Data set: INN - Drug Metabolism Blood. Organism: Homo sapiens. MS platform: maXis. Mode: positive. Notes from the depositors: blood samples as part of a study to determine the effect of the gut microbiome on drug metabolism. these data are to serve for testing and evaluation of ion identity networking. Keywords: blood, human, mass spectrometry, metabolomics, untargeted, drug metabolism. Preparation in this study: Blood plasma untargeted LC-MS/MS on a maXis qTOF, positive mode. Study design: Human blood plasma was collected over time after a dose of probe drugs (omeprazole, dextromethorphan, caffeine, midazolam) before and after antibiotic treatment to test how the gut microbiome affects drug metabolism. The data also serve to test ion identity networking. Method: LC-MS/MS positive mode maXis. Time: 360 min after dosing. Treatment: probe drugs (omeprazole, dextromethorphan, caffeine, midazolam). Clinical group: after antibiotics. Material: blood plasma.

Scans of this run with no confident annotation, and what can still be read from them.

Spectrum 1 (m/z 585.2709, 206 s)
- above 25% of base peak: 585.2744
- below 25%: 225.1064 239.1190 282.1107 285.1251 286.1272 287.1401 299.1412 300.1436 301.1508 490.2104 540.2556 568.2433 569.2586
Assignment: Best ion formula, uncertain: C33H37N4O6+. Likely class: Tetrapyrroles and derivatives.
Assigned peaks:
  585.2744 C33H37N4O6+ precursor
  568.2433 C33H34N3O6+ (NH3 lost)
  540.2556 C32H34N3O5+ (CH3NO lost)
  490.2104 C31H28N3O3+ (C2H9NO3 lost)
  301.1508 C12H21N4O5+
  299.1412 C17H19N2O3+
  287.1401 C16H19N2O3+
  285.1251 C16H17N2O3+
  282.1107 C12H16N3O5+
  239.1190 C15H15N2O+

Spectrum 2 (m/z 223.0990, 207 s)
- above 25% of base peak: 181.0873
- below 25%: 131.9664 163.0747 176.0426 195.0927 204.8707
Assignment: Best ion formula, uncertain: C12H15O4+.
Assigned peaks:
  181.0873 C10H13O3+ (C2H2O lost)
  163.0747 C10H11O2+ (C2H4O2 lost)

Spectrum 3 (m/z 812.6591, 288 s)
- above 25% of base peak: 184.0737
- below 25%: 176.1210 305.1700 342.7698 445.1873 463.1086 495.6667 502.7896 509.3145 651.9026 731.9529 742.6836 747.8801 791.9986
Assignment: Best ion formula, uncertain: C47H91NO7P+.
Assigned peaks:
  184.0737 C5H15NO4P+

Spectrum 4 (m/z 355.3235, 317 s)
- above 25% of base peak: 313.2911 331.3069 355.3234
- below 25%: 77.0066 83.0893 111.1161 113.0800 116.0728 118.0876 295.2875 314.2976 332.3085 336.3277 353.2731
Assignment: Low-mass fragments fit 118.0876 C5H12NO2+, 116.0728 C5H10NO2+, 111.1161 C8H15+.

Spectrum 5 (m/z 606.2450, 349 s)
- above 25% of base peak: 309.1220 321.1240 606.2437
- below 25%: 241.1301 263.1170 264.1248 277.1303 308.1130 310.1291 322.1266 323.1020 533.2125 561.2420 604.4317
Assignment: Formula candidates: C26H40NO15+ (96% of fragment height).

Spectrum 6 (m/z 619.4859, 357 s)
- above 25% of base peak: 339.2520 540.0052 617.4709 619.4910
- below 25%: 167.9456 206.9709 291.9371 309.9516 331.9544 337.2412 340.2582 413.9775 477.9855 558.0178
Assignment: Best ion formula, uncertain: C36H66NaO6+. What was isolated is the M+2 isotope of that ion.

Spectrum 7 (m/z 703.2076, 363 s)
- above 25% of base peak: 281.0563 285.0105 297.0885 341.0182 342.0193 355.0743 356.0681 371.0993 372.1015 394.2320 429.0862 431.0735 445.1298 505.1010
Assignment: Formula candidates: C28H40NaO19+ (88% of fragment height).

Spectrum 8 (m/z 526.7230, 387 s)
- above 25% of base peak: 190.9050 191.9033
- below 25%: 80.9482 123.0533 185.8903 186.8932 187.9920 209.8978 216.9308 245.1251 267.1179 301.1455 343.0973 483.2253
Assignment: Reads as inorganic or metal-containing ion. A better scan would help confirm this.
